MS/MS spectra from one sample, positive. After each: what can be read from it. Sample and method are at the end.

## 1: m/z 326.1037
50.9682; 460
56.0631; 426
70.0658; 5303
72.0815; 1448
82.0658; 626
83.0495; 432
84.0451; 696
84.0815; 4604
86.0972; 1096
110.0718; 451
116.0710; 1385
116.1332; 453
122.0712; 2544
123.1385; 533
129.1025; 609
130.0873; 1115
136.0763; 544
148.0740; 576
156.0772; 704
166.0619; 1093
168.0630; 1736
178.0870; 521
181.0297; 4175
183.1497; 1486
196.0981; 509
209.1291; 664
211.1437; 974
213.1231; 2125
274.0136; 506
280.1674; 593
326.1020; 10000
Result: Small ions: 122.0712 C6H8N3+, 116.0710 C5H10NO2+, 84.0815 C5H10N+, 72.0815 C4H10N+, 70.0658 C4H8N+. Often a marker: 84.0815 (lysine or pipecolate immonium), 70.0658 (proline immonium); isomers are possible. Retention 0.7 min.

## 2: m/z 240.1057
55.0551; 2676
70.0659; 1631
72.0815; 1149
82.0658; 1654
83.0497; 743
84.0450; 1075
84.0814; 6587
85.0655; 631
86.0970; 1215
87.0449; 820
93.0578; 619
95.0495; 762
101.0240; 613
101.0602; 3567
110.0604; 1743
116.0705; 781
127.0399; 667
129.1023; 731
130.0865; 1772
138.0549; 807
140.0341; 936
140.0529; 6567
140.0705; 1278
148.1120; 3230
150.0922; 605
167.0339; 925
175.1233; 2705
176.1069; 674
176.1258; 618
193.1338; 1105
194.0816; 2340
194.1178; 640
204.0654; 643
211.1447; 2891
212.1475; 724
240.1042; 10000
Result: Small ions: 148.1120 C10H14N+, 130.0865 C6H12NO2+, 101.0602 C5H9O2+, 84.0814 C5H10N+, 55.0551 C4H7+. Often a marker: 84.0814 (lysine or pipecolate immonium); isomers are possible. Ranked ion formulas (unconfirmed): C12H18NO2S+ 0.37. Retention 0.7 min.

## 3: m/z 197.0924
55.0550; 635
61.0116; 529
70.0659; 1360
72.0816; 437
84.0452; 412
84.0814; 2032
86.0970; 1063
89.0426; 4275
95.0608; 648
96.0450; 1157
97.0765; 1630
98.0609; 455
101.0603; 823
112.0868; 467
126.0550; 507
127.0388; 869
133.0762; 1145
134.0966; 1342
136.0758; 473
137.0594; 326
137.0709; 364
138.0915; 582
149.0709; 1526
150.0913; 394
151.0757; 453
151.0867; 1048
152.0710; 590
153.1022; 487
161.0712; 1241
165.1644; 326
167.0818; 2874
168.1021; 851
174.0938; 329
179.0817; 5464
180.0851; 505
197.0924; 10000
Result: Precursor loses H2O to 179.0817, CH2O to 167.0818, 2 H2O to 161.0712, CH2O2 + H2O to 133.0762. Best ion formula, uncertain: C9H13N2O3+. Estimated probability 0.80. Retention 0.7 min.

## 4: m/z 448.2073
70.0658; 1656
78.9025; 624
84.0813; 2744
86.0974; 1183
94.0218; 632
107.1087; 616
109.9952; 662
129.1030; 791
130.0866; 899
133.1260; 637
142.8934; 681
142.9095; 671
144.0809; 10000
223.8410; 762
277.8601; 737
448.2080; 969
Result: Small ions: 144.0809 C10H10N+, 130.0866 C6H12NO2+, 129.1030 C6H13N2O+, 84.0813 C5H10N+, 70.0658 C4H8N+. Often a marker: 84.0813 (lysine or pipecolate immonium), 70.0658 (proline immonium); isomers are possible. Ranked ion formulas (unconfirmed): C22H30N3O7+ 0.24. Retention 0.7 min.

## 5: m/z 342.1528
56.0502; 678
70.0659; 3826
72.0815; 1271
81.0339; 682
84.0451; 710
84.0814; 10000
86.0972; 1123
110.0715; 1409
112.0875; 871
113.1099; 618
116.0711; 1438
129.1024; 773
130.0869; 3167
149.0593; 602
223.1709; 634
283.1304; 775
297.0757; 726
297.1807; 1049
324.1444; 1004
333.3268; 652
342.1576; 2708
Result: Precursor loses H2O to 324.1444. Small ions: 130.0869 C6H12NO2+, 116.0711 C5H10NO2+, 110.0715 C5H8N3+, 84.0814 C5H10N+, 70.0659 C4H8N+. Often a marker: 84.0814 (lysine or pipecolate immonium), 70.0659 (proline immonium); isomers are possible. Retention 0.7 min.

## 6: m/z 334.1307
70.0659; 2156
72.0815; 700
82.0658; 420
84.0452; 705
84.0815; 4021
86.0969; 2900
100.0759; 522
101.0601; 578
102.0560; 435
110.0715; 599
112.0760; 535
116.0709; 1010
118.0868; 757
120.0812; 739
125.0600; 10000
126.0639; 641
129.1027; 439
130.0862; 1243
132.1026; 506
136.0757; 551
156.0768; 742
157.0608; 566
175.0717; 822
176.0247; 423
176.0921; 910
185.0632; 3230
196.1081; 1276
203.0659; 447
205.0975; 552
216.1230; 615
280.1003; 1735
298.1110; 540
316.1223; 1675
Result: Precursor loses H2O to 316.1223, 3 H2O to 280.1003. Small ions: 125.0600 C7H9O2+, 116.0709 C5H10NO2+, 86.0969 C5H12N+, 84.0815 C5H10N+, 70.0659 C4H8N+. Often a marker: 86.0969 (leucine or isoleucine immonium), 84.0815 (lysine or pipecolate immonium), 70.0659 (proline immonium); isomers are possible. Retention 0.7 min.

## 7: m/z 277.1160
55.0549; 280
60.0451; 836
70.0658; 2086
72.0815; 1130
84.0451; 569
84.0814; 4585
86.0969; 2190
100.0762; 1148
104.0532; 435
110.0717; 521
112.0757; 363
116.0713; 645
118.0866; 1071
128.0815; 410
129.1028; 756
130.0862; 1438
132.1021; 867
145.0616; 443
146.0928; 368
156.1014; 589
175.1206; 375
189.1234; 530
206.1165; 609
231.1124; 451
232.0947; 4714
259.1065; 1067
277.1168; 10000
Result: Precursor loses H2O to 259.1065, CH3NO to 232.0947. Ion C12H18N2NaO4+, likely [M+Na]+ of C12H18N2O4; structure open. Class: Carboxylic acids and derivatives. A better scan would help confirm this. Estimated probability 0.81. Retention 0.7 min.

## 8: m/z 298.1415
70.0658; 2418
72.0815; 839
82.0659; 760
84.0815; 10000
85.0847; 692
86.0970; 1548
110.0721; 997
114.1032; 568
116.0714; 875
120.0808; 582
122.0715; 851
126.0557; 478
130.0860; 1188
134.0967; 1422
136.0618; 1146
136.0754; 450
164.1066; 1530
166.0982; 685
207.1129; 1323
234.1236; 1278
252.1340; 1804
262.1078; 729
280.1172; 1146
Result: Small ions: 134.0967 C9H12N+, 116.0714 C5H10NO2+, 86.0970 C5H12N+, 84.0815 C5H10N+, 70.0658 C4H8N+. Often a marker: 86.0970 (leucine or isoleucine immonium), 84.0815 (lysine or pipecolate immonium), 70.0658 (proline immonium); isomers are possible. Retention 0.7 min.

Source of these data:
Species: Rattus norvegicus
Instrument: Q Exactive
Preparation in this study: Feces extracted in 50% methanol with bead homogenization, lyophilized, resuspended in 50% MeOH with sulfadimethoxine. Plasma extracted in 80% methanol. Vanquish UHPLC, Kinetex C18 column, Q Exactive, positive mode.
Run details: treatment: prebiotic diet (GOS and polydextrose); method: C18 reverse phase, positive mode, Q Exactive; latitude and longitude as deposited: 42.06 N, 87.67 W; material: feces; extract: methanol-water methanol-water (1:1); strain: Sprague Dawley; time: time point 1
Title: ONR Primary - Stool and Plasma
Tags: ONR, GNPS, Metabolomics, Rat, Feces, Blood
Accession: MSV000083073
